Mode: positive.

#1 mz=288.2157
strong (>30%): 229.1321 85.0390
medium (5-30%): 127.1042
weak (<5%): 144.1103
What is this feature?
Tentative composition C15H30NO4+. A better scan would help confirm this. RT 623 s.

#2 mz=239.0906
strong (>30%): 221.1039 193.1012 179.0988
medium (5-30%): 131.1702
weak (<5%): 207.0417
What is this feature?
Tentative composition C12H15O5+. A better scan would help confirm this. Some main peaks are unassigned, so the spectrum may be mixed. RT 624 s.

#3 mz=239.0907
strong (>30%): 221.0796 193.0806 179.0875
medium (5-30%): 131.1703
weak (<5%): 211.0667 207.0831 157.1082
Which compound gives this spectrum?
Tentative composition C12H15O5+. A better scan would help confirm this. Some main peaks are unassigned, so the spectrum may be mixed. RT 625 s.

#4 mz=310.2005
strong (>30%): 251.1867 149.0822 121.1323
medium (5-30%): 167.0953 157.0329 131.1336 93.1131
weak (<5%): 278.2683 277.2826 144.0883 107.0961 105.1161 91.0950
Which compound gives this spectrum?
Tentative composition C15H29NNaO4+. Another ion of the same compound would help confirm this. RT 622 s.
Assigned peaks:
  149.0822 C6H13O4+

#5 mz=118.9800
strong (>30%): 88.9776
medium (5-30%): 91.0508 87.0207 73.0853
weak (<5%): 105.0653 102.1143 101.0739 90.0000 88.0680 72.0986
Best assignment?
Reads as inorganic or metal-containing ion. A better scan would help confirm this. RT 625 s.

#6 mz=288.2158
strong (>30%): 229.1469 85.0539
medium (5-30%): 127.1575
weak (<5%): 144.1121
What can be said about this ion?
Tentative composition C15H30NO4+. A better scan would help confirm this. Some main peaks are unassigned, so the spectrum may be mixed. RT 622 s.

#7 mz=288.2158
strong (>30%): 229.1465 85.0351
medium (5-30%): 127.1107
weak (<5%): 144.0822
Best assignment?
Composition C15H30NO4+; not identified further. Some main peaks are unassigned, so the spectrum may be mixed. RT 626 s.

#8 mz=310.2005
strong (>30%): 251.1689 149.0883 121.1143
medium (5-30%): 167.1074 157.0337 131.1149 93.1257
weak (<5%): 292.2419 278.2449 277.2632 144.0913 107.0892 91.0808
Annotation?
Tentative composition C15H29NNaO4+. Another ion of the same compound would help confirm this. Some main peaks are unassigned, so the spectrum may be mixed. RT 623 s.

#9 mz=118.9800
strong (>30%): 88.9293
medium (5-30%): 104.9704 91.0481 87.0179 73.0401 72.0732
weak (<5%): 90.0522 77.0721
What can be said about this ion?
Reads as inorganic or metal-containing ion. A better scan would help confirm this. RT 621 s.

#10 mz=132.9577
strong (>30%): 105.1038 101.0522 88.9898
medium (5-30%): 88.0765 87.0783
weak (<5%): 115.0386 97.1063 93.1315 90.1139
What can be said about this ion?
Reads as inorganic or metal-containing ion. A better scan would help confirm this. RT 625 s.

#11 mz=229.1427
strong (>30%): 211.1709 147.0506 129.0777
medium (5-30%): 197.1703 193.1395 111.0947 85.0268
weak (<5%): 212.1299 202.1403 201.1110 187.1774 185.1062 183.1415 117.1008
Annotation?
Tentative composition C12H21O4+. A better scan would help confirm this. Some main peaks are unassigned, so the spectrum may be mixed. RT 624 s.

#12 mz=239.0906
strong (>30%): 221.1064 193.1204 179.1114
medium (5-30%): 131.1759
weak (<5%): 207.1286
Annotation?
Tentative composition C12H15O5+. A better scan would help confirm this. Some main peaks are unassigned, so the spectrum may be mixed. RT 623 s.

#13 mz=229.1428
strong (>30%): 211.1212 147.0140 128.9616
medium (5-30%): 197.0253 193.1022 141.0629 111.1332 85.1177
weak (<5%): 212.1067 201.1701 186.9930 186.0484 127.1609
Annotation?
Composition C12H21O4+; not identified further. A better scan would help confirm this. Some main peaks are unassigned, so the spectrum may be mixed. RT 621 s.

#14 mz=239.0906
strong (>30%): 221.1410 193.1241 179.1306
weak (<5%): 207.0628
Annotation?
Composition C12H15O5+; not identified further. A better scan would help confirm this. Some main peaks are unassigned, so the spectrum may be mixed. RT 622 s.

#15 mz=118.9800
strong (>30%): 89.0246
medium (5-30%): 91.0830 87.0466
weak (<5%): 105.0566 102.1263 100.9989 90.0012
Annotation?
Reads as inorganic or metal-containing ion. A better scan would help confirm this. RT 624 s.

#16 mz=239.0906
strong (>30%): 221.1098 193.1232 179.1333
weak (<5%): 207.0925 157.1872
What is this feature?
Tentative composition C12H15O5+. A better scan would help confirm this. Some main peaks are unassigned, so the spectrum may be mixed. RT 621 s.

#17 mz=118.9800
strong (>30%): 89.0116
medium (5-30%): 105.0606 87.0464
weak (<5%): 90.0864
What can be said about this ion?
Reads as inorganic or metal-containing ion. A better scan would help confirm this. RT 623 s.

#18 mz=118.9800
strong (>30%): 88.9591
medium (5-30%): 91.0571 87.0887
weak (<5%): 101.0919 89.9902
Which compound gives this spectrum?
Reads as inorganic or metal-containing ion. A better scan would help confirm this. RT 622 s.

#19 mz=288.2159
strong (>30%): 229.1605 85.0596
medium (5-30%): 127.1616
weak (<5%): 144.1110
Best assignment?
Tentative composition C15H30NO4+. A better scan would help confirm this. Some main peaks are unassigned, so the spectrum may be mixed. RT 625 s.

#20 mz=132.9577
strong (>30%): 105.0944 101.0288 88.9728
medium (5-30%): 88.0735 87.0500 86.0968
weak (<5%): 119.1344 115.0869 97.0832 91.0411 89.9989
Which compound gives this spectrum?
Reads as inorganic or metal-containing ion. A better scan would help confirm this. RT 621 s.

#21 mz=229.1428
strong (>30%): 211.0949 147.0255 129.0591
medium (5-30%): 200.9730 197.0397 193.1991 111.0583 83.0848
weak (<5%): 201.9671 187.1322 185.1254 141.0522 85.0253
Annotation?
Tentative composition C12H21O4+. A better scan would help confirm this. Some main peaks are unassigned, so the spectrum may be mixed. RT 621 s.

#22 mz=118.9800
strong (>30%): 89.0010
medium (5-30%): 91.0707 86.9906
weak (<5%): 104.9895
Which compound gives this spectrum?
Reads as inorganic or metal-containing ion. A better scan would help confirm this. RT 626 s.

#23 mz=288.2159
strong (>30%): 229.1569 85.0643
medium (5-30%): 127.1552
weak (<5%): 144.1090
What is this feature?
Tentative composition C15H30NO4+. A better scan would help confirm this. Some main peaks are unassigned, so the spectrum may be mixed. RT 621 s.

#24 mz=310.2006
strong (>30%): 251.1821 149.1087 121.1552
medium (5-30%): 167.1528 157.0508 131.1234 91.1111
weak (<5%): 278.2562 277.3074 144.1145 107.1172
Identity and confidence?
Tentative composition C15H29NNaO4+. Another ion of the same compound would help confirm this. Some main peaks are unassigned, so the spectrum may be mixed. RT 620 s.

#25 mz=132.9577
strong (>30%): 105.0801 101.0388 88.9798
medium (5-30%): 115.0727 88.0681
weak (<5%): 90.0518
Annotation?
Reads as inorganic or metal-containing ion. A better scan would help confirm this. RT 626 s.

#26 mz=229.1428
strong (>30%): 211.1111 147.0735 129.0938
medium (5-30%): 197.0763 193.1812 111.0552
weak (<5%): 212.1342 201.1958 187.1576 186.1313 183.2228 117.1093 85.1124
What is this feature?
Tentative composition C12H21O4+. A better scan would help confirm this. Some main peaks are unassigned, so the spectrum may be mixed. RT 625 s.

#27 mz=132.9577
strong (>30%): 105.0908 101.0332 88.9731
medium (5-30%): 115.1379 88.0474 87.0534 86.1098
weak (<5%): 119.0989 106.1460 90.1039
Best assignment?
Reads as inorganic or metal-containing ion. A better scan would help confirm this. RT 624 s.

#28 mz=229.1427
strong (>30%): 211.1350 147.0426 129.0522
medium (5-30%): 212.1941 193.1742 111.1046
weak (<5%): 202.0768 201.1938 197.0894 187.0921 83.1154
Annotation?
Tentative composition C12H21O4+. A better scan would help confirm this. RT 626 s.
Assigned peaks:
  211.1350 C12H19O3+ loss of H2O

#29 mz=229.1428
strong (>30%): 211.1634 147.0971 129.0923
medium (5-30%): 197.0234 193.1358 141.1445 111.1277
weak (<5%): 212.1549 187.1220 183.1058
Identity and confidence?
Tentative composition C12H21O4+. A better scan would help confirm this. Some main peaks are unassigned, so the spectrum may be mixed. RT 623 s.

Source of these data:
Sample origin: Homo sapiens
Acquired on: LTQ Orbitrap Velos (Thermo Scientific)
Preparation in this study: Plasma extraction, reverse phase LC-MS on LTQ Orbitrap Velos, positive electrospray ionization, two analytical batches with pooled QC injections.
Material: maternal plasma
Project: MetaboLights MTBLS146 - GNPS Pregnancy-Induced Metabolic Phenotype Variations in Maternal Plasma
Tags: Homo sapiens
